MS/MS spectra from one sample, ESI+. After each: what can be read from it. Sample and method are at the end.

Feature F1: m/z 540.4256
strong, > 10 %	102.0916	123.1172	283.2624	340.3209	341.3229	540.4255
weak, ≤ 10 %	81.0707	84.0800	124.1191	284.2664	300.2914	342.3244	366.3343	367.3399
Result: Ion C31H58NO6+, likely [M+H]+ of C31H57NO6; structure open. Estimated probability 0.81. Eluted at 9.6 min.
Structure candidates for C31H57NO6 [M+H]+, most likely first: CCCCCCCCCCCCCCCC(=O)OCCN1C(C)(C)CC(OC(=O)CCC(=O)O)CC1(C)C (in silico): 23% | not listed: 77%
Annotated peaks: 540.4255 C31H58NO6+ (precursor) | 366.3343 C23H44NO2+ | 340.3209 C21H42NO2+ | 283.2624 C18H35O2+ | 123.1172 C9H15+ | 102.0916 C5H12NO+

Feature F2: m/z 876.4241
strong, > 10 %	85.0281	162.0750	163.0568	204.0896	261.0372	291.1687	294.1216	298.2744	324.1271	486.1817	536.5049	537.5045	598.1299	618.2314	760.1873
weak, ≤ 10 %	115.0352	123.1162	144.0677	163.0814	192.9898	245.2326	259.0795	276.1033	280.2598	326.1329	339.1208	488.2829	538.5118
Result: By mass alone: 123.1162 C9H15+, 85.0281 C4H5O2+. No confident formula. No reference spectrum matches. Eluted at 9.7 min.

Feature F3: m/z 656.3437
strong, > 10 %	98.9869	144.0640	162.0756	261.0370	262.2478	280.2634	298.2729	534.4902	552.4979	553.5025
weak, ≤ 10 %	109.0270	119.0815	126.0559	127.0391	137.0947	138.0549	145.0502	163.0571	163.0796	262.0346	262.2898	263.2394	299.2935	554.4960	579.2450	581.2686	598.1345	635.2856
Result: By mass alone: 127.0391 C6H7O3+, 119.0815 C4H11N2O2+. No confident formula. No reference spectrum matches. Eluted at 10.1 min.

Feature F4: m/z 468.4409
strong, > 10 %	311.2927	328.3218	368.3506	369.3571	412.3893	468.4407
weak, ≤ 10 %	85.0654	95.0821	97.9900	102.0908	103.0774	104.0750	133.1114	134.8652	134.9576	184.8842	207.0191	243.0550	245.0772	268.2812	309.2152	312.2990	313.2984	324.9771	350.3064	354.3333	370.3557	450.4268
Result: Best ion formula, uncertain: C29H58NO3+. This scan alone may not settle the call. Estimated probability 0.89. Eluted at 10.1 min.
Structure candidates for C29H57NO3 [M+H]+, most likely first: CCCCCCCCCCCCCCCCCC(=O)OCCN1C(C)(C)CC(O)CC1(C)C: 16% | not listed: 84%
Annotated peaks: 468.4407 C29H58NO3+ (precursor) | 368.3506 C23H46NO2+ | 328.3218 C20H42NO2+ | 311.2927 C20H39O2+ | 102.0908 C5H12NO+ | 85.0654 C5H9O+

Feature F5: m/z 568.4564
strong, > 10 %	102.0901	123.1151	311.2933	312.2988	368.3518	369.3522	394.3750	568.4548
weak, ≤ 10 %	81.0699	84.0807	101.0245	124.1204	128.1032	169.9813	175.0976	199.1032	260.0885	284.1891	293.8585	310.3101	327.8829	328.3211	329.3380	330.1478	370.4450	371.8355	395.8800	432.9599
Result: Ion C33H62NO6+, likely [M+H]+ of C33H61NO6; structure open. This scan alone may not settle the call. Estimated probability 0.79. Eluted at 10.2 min.
Structure candidates for C33H61NO6 [M+H]+, most likely first: CCCCCCCCCCCCCCCCCC(=O)OCCN1C(C)(C)CC(OC(=O)CCC(=O)O)CC1(C)C (in silico): 15% | not listed: 85%
Annotated peaks: 568.4548 C33H62NO6+ (precursor) | 368.3518 C23H46NO2+ | 328.3211 C20H42NO2+ | 311.2933 C20H39O2+ | 84.0807 C5H10N+ | 81.0699 C6H9+

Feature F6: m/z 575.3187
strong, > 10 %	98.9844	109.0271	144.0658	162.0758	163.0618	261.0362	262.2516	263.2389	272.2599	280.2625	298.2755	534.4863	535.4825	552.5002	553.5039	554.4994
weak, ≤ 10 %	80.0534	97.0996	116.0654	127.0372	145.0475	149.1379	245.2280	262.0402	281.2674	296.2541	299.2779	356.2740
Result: By mass alone: 144.0658 C6H10NO3+. No confident formula. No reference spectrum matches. Eluted at 10.5 min.

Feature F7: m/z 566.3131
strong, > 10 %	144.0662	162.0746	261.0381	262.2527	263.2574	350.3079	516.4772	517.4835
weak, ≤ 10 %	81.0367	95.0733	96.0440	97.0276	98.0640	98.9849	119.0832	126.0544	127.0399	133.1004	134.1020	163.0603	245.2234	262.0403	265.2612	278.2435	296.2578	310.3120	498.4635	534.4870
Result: By mass alone: 144.0662 C6H10NO3+, 133.1004 C10H13+. No confident formula. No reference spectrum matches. Eluted at 10.8 min.

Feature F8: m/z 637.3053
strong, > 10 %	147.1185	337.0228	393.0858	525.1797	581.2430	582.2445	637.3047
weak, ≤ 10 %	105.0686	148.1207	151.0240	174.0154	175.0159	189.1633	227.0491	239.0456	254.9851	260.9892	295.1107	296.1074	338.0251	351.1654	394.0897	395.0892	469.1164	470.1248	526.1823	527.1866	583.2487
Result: Best ion formula, uncertain: C33H51O8P2+. Estimated probability 0.58. Eluted at 11.0 min.
Structure candidates for C33H50O8P2 [M+H]+, most likely first: CC(C)(C)c1ccc(OP2(=O)OCC3(CO2)COP(=O)(Oc2ccc(C(C)(C)C)cc2C(C)(C)C)OC3)c(C(C)(C)C)c1: 47% | not listed: 53%
Annotated peaks: 637.3047 C33H51O8P2+ (precursor) | 581.2430 C29H43O8P2+ loss of C4H8 | 525.1797 C25H35O8P2+ | 469.1164 C21H27O8P2+ | 393.0858 C15H23O8P2+ | 337.0228 C11H15O8P2+

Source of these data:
Species: Solanum tuberosum
Acquired on: maXis Impact
Sample metadata: treatment: Steamed; strain: Russet Burbank; material: potato tuber; flesh color: White; method: C18 reversed-phase, positive polarity, maXis Impact
Dataset: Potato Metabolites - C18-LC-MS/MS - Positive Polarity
Tags: Potato metabolites
